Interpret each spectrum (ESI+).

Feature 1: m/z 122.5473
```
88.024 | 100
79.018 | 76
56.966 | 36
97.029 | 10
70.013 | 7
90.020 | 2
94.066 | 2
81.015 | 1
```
No formula scored well. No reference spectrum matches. Retention time: 12.3 min.

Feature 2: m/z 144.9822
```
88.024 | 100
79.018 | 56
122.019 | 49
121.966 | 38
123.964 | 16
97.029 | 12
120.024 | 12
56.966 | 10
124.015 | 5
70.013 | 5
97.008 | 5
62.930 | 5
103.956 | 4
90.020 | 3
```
No formula scored well. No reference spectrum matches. Retention time: 12.3 min.

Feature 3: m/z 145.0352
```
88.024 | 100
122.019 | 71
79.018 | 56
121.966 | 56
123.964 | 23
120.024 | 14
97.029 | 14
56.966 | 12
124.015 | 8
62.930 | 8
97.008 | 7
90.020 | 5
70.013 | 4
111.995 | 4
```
No formula scored well. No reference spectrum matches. Retention time: 12.3 min.

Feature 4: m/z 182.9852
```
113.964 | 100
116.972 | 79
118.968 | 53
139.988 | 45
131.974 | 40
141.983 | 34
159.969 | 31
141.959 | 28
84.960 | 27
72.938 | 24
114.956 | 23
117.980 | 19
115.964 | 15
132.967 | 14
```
Likely inorganic or metal-containing ion. Estimated probability 0.80. Retention time: 12.3 min.

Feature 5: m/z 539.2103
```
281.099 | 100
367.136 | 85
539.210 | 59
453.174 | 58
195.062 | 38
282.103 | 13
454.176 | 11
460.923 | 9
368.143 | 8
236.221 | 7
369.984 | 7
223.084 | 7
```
Composition C24H36NaO12+; not identified further. Retention time: 12.3 min.

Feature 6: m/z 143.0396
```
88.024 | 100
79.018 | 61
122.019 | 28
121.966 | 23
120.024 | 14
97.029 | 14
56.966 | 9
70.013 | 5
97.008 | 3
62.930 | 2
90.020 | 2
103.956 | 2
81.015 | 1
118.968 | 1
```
No formula scored well. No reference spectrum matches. Retention time: 12.3 min.

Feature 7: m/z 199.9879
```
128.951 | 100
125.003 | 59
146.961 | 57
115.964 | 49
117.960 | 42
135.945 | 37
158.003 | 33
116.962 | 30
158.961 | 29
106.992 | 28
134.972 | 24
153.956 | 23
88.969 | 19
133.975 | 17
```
Likely inorganic or metal-containing ion. Estimated probability 0.80. Retention time: 12.4 min.

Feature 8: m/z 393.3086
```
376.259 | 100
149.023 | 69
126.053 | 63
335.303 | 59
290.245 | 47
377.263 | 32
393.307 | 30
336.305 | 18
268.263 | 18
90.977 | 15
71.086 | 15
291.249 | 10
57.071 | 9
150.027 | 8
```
Best ion formula, uncertain: C21H42N2NaO3+. Retention time: 12.4 min.

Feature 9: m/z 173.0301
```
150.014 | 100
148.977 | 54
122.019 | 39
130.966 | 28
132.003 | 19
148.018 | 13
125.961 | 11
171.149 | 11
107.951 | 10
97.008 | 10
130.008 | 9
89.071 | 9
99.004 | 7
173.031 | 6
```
No formula scored well. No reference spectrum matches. Retention time: 12.5 min.

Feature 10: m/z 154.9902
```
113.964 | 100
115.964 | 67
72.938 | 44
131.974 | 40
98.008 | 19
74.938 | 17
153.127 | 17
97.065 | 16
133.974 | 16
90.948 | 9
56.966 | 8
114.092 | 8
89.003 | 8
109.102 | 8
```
Likely inorganic or metal-containing ion. Estimated probability 0.80. Retention time: 12.5 min.

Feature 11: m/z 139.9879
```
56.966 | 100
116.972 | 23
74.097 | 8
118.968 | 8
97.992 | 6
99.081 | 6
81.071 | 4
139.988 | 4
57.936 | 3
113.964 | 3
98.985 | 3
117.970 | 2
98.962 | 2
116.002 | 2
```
Likely inorganic or metal-containing ion. Estimated probability 0.80. Retention time: 12.5 min.

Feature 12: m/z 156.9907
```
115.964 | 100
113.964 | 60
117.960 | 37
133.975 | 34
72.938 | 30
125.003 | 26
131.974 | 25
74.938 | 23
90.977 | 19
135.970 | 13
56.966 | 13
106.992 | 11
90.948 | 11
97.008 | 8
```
Likely inorganic or metal-containing ion. Estimated probability 0.80. Retention time: 12.5 min.

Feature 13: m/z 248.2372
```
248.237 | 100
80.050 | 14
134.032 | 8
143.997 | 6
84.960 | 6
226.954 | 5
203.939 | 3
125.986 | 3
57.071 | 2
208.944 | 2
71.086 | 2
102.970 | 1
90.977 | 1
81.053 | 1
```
[M]+ of C17H30N; a weak lead is 1-dodecylpyridin-1-ium, CCCCCCCCCCCC[n+]1ccccc1 or something close to it. Retention time: 12.5 min.

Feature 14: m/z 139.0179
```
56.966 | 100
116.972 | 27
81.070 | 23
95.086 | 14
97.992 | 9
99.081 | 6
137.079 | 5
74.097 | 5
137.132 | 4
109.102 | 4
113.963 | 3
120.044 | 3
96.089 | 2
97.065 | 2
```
No formula scored well. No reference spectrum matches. Retention time: 12.5 min.

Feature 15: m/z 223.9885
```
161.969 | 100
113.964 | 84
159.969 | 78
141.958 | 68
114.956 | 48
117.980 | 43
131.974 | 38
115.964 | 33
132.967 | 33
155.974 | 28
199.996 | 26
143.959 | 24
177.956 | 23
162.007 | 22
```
Likely inorganic or metal-containing ion. Estimated probability 0.80. Retention time: 12.5 min.

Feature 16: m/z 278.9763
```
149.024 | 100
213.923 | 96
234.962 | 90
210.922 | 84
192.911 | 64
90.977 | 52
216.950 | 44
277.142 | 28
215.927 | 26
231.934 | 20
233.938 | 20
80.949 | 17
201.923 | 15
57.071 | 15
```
Likely inorganic or metal-containing ion. Estimated probability 0.80. Retention time: 12.5 min.

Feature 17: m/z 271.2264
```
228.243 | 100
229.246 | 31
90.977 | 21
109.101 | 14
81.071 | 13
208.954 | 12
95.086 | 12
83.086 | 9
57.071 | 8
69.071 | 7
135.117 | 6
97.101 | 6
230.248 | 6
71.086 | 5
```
Low-mass fragments fit 109.101 C8H13+, 97.101 C7H13+, 95.086 C7H11+, 83.086 C6H11+. No formula scored well. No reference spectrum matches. Retention time: 12.6 min.

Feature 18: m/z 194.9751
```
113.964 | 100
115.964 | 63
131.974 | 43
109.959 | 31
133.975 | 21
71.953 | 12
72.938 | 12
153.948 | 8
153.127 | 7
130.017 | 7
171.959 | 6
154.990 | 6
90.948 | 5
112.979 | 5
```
Likely inorganic or metal-containing ion. Estimated probability 0.80. Retention time: 12.6 min.

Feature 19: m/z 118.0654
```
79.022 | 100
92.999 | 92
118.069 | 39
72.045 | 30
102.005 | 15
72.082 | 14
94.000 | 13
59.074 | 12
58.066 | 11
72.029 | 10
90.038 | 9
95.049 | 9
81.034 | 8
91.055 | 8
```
Best ion formula, uncertain: C8H8N+. The call may need more than this one scan. Some main peaks are unassigned, so the spectrum may be mixed. Retention time: 12.6 min.

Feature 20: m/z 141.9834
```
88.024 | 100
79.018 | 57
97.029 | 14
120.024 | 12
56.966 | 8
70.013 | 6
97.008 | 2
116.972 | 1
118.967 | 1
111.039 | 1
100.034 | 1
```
Low-mass fragments fit 79.018 C5H3O+. No formula scored well. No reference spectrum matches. Retention time: 12.8 min.

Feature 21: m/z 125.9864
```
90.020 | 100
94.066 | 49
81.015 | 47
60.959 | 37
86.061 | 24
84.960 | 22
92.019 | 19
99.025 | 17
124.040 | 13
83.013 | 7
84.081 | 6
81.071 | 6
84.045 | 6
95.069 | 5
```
No formula scored well. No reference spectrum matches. Retention time: 12.8 min.

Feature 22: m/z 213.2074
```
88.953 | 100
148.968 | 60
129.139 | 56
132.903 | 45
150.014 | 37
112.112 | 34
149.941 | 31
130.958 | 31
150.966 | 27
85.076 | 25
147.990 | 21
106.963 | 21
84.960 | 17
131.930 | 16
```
Best ion formula, uncertain: C11H25N4+. The call may need more than this one scan. Some main peaks are unassigned, so the spectrum may be mixed. Retention time: 12.8 min.

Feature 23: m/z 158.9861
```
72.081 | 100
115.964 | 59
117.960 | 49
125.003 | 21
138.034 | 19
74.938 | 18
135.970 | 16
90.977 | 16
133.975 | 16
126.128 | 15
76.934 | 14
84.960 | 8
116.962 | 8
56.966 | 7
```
No formula scored well. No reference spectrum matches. Retention time: 12.8 min.

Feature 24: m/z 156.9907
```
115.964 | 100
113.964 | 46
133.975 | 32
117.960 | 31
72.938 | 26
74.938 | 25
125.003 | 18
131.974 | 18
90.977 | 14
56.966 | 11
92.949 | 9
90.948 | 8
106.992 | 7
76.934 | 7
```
Likely inorganic or metal-containing ion. Estimated probability 0.80. Retention time: 12.9 min.

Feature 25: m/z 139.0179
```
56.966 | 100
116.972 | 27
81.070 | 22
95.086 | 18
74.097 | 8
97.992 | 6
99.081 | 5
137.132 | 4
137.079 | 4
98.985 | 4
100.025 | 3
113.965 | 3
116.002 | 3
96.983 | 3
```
No formula scored well. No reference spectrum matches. Retention time: 12.9 min.

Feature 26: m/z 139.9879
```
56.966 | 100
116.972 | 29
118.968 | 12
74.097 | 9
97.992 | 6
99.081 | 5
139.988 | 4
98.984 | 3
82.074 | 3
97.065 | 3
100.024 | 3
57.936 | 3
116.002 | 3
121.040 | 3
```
Likely inorganic or metal-containing ion. Estimated probability 0.80. Retention time: 12.9 min.

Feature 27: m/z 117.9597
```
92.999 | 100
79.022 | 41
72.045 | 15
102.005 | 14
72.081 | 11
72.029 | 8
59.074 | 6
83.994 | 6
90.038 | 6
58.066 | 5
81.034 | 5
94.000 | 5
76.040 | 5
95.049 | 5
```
No formula scored well. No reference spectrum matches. Retention time: 12.9 min.

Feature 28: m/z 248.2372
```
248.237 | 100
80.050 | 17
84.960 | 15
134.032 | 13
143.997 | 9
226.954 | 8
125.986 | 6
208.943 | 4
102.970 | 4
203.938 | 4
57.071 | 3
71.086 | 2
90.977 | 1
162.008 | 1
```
[M]+ of C17H30N; a weak lead is 1-dodecylpyridin-1-ium, CCCCCCCCCCCC[n+]1ccccc1 or something close to it. Retention time: 12.9 min.

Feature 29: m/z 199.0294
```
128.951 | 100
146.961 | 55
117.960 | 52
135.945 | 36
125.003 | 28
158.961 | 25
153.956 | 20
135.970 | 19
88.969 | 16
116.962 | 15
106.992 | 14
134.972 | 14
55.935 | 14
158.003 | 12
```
Likely inorganic or metal-containing ion. Estimated probability 0.80. Retention time: 12.9 min.

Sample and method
Source: Streptomyces nojiriensis
Instrument: Q Exactive HF
Study design: Test upload of LC-MS data from Streptomyces nojiriensis, strain JCM3382, with three runs that appear to be replicates.
This injection: strain: JCM3382
Project: Test upload 20210730 test Data set
